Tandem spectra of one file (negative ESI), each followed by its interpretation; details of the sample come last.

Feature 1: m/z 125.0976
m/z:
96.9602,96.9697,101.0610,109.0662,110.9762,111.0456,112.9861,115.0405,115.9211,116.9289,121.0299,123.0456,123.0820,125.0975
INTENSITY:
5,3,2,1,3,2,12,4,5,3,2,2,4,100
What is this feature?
The ion is C8H13O-.

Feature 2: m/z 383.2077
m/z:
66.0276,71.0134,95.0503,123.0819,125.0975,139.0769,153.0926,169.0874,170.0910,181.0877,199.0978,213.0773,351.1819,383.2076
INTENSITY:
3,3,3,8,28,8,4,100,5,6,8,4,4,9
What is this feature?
Likely formula C20H32O7 ([M-H]-, ion C20H31O7-). (p = 0.71).

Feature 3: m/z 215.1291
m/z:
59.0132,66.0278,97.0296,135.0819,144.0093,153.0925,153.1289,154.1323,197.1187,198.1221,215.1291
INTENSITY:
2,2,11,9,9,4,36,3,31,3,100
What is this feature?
Mass differences fit H2O to 197.1187. Tentatively Undecanedioic acid, O=C(O)CCCCCCCCCC(=O)O (C11H20O4, [M-H]-). Likely class: Fatty Acyls. (p = 0.57).
Chance of each structure for C11H20O4 [M-H]-: 0.57 Undecanedioic acid, O=C(O)CCCCCCCCCC(=O)O; 0.43 not listed

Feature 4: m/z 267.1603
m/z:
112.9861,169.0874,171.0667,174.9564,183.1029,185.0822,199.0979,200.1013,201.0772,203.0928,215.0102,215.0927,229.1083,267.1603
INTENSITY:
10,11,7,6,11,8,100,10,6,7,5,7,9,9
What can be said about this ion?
Mass differences fit C5H8 to 199.0979. Tentative composition C15H23O4-. (p = 0.68).

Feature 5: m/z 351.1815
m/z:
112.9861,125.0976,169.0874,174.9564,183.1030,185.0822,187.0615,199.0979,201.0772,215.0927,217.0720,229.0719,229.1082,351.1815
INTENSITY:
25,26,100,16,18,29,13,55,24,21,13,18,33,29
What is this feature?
Tentative composition C19H27O6-. This scan alone may not settle the call. (p = 0.73).

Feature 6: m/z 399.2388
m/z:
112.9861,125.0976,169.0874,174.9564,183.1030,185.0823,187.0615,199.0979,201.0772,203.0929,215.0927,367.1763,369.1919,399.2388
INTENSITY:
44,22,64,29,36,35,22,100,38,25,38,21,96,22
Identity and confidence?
Tentative composition C21H35O7-. This scan alone may not settle the call. (p = 0.88).

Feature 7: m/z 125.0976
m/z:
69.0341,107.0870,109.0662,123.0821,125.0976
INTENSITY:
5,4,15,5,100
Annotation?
Mass differences fit H2O to 107.0870, C4H8 to 69.0341. Likely formula C8H14O ([M-H]-, ion C8H13O-). (p = 0.90).

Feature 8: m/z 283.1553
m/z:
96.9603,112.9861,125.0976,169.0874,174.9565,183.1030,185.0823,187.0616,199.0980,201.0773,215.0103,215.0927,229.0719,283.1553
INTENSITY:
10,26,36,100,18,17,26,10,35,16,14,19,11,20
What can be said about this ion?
Mass differences fit C5H8 to 215.0927. Fragments: 169.0874 C9H13O3-, 125.0976 C8H13O-. Tentative composition C15H23O5-. (p = 0.79).

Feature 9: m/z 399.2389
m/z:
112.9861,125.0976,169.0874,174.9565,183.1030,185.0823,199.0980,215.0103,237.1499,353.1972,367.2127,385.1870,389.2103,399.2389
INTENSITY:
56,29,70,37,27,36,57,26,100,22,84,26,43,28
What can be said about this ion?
Mass differences fit CH4O to 367.2127, C2H6O to 353.1972. Peaks explained: 367.2127 C20H31O6-, 237.1499 C14H21O3-, 199.0980 C10H15O4-, 169.0874 C9H13O3-. Tentative composition C21H35O7-. (p = 0.62).

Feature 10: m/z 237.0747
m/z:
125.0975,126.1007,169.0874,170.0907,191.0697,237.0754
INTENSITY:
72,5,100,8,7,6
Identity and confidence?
Tentative composition C10H14NaO5-. Another ion of the same compound would help confirm this. (p = 0.80).

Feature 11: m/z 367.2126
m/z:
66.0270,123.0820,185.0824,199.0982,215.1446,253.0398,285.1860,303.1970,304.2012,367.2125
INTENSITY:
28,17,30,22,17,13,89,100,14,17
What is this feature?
Mass differences fit CH2O2 + H2O to 303.1970. Assigned ions: 303.1970 C19H27O3-, 285.1860 C19H25O2-, 215.1446 C15H19O-, 199.0982 C10H15O4-, 185.0824 C9H13O4-, 123.0820 C8H11O-. Tentative composition C20H31O6-. (p = 0.81).

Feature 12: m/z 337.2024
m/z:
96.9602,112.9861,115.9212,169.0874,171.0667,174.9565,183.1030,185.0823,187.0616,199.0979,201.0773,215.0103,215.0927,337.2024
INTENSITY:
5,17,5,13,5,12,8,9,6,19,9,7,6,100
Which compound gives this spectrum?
Likely formula C19H30O5 ([M-H]-, ion C19H29O5-). This scan alone may not settle the call. (p = 0.92).

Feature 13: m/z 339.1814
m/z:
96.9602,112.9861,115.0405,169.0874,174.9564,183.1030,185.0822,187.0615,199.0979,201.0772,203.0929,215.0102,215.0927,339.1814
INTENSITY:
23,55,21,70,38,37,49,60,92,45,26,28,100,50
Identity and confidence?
Fragments: 215.0927 C10H15O5-, 199.0979 C10H15O4-, 169.0874 C9H13O3-. Tentative composition C18H27O6-. (p = 0.72).

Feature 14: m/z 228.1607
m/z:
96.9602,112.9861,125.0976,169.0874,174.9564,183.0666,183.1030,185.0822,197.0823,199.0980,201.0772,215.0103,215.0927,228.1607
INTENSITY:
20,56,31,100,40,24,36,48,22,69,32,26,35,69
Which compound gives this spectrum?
Mass differences fit C2H7N to 183.1030, C3H9N to 169.0874. Tentative composition C12H22NO3-. Much of the strong signal is not assigned to this ion.

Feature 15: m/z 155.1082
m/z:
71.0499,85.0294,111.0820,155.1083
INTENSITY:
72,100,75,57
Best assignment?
Fragment formulas: 111.0820 C7H11O-, 85.0294 C4H5O2-, 71.0499 C4H7O-. Likely formula C9H16O2 ([M-H]-, ion C9H15O2-). (p = 0.89).
